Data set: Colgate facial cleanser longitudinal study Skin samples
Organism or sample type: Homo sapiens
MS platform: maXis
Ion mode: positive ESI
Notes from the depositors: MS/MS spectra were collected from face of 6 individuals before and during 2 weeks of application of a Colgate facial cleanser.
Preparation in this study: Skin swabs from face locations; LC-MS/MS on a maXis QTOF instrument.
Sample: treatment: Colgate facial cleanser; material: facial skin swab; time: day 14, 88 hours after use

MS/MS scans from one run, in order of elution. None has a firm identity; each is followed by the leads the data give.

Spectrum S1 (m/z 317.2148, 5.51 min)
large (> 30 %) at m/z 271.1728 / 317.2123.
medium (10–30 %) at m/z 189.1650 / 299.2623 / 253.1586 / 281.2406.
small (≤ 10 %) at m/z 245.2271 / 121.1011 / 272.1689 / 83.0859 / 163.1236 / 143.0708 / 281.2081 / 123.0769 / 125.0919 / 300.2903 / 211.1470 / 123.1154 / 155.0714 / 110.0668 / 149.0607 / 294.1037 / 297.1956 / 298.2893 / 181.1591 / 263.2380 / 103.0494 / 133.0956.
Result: Neutral losses: C2H6O to 271.1728. By mass alone: 83.0859 C6H11+. Ranked ion formulas (unconfirmed): C17H33O3S+ (score 0.14, explains 43%).

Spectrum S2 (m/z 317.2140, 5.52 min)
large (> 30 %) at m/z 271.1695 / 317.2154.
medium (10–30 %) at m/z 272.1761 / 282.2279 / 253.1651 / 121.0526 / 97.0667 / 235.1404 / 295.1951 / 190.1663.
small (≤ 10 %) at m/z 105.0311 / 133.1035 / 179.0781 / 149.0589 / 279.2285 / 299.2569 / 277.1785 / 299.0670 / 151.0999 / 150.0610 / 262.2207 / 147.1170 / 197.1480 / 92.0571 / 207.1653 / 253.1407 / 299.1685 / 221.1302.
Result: Not annotated.

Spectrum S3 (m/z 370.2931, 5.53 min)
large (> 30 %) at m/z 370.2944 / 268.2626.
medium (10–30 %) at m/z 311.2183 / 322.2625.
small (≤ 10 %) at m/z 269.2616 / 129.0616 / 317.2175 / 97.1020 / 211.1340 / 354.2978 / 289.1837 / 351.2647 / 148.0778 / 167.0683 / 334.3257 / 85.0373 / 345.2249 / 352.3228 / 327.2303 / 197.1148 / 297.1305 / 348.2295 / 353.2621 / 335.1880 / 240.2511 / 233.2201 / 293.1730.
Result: Tentative composition C21H40NO4+. This scan alone may not settle the call.

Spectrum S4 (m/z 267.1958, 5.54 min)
large (> 30 %) at m/z 267.1971 [C16H27O3+ precursor] / 249.1833 [C16H25O2+ (loss of H2O)] / 135.0800 [C9H11O+ (loss of C7H16O2)].
medium (10–30 %) at m/z 165.1310 / 99.0810 [C6H11O+ (loss of C10H16O2)] / 265.2684 / 175.1481 [C13H19+ (loss of C3H8O3)] / 213.1642 [C16H21+ (loss of 3 H2O)] / 251.2022 / 137.1336 [C10H17+ (loss of C6H10O3)] / 93.0683 / 113.0611.
small (≤ 10 %) at m/z 147.1153 / 133.0859 / 231.1675 / 247.1246 / 151.1116 [C10H15O+ (loss of C6H12O2)] / 265.1401 / 238.0237 / 174.0872.
Result: Likely formula C16H26O3 ([M+H]+, ion C16H27O3+). Estimated probability 0.72.
Possible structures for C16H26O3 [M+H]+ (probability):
0.12 3,4-Dimethyl-5-pentyl-2-furanpentanoic acid, CCCCCc1oc(CCCCC(=O)O)c(C)c1C
0.05 5-(5-hexyl-4-methylfuran-2-yl)pentanoic acid, CCCCCCc1oc(CCCCC(=O)O)cc1C
0.04 C=C1C(=O)C(CC(O)CC)C(C)C(=O)C1CC(C)C
0.79 something else

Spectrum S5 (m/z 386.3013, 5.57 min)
large (> 30 %) at m/z 369.2719 [C20H37N2O4+ (loss of NH3)] / 384.3206.
medium (10–30 %) at m/z 134.1046 / 370.2684 [C19H36N3O4+ (loss of CH4)] / 151.0039 / 102.0489 / 217.1055 / 282.2777 [C18H36NO+ (loss of C2H4N2O3)] / 95.0891 / 221.1846 [C10H25N2O3+ (loss of C10H15NO)] / 160.0795 / 85.0304 / 113.0668 / 255.1367 / 115.0871 [C5H11N2O+] / 159.0811 [C11H11O+] / 384.2452 / 275.1890 / 125.0213 / 369.2277.
small (≤ 10 %) at m/z 222.1214 / 259.2116 / 321.1363 / 226.0532 / 285.1348 / 351.2622 [C20H35N2O3+ (loss of H2O + NH3)] / 341.1951 / 369.1147.
Result: Likely formula C20H39N3O4 ([M+H]+, ion C20H40N3O4+). This scan alone may not settle the call. Estimated probability 0.70.

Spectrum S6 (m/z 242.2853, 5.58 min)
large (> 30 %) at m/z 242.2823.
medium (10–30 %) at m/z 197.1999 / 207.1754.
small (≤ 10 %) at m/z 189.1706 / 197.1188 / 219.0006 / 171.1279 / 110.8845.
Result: Tentative composition C16H36N+. This scan alone may not settle the call.

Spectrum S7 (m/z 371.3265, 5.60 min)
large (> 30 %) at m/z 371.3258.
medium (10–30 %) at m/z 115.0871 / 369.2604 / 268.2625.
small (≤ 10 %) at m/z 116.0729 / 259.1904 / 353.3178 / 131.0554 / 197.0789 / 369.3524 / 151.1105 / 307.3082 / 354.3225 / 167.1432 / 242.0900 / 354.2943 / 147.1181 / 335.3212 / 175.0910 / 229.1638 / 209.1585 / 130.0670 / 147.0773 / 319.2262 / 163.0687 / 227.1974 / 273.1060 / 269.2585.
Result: Tentative composition C21H43N2O3+.

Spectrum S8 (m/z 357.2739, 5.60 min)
large (> 30 %) at m/z 130.0495 [C5H8NO3+] / 357.2743 [C19H37N2O4+ precursor] / 129.0647 [C5H9N2O2+].
medium (10–30 %) at m/z 339.2598 / 101.0715 [C4H9N2O+] / 84.0456 [C4H6NO+] / 147.0784 / 340.2434 / 355.1480 / 228.2318 [C14H30NO+ (loss of C5H7NO3)] / 211.2015 / 212.2055 / 227.1244 / 351.1432.
small (≤ 10 %) at m/z 123.1165 [C9H15+] / 299.2537 / 239.1369 / 148.0774 / 95.0863 [C7H11+] / 331.2086 / 294.2082 [C17H28NO3+ (loss of C2H9NO)] / 355.2172 / 86.0569 / 107.0821 [C3H11N2O2+] / 133.0659 [C9H9O+] / 338.2725 / 311.2599 / 339.1382.
Result: Likely Gln-C14:0, CCCCCCCCCCCCCC(=O)NC(CCC(N)=O)C(=O)O or a close isomer (C19H36N2O4, [M+H]+). Class: Carboxylic acids and derivatives. Estimated probability 0.75.
Possible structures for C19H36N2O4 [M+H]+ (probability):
0.43 Gln-C14:0, CCCCCCCCCCCCCC(=O)NC(CCC(N)=O)C(=O)O
0.05 5-amino-5-oxo-4-(tetradecanoylamino)pentanoic acid, CCCCCCCCCCCCCC(=O)NC(CCC(=O)O)C(N)=O
0.52 something else
